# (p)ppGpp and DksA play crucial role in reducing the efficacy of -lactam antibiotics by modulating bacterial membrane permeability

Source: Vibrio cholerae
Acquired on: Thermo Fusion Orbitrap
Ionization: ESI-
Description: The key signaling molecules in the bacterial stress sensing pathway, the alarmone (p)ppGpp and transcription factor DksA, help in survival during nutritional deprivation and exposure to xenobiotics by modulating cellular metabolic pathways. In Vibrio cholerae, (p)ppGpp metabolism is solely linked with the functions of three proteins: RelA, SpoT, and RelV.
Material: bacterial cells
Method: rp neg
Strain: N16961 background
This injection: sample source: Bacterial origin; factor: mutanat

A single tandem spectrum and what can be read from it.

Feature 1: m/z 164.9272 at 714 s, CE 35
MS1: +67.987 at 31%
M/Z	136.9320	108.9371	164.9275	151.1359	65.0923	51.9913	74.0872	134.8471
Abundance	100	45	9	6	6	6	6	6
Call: Reads as inorganic or metal-containing ion. A better scan would help confirm this. (p = 0.78)
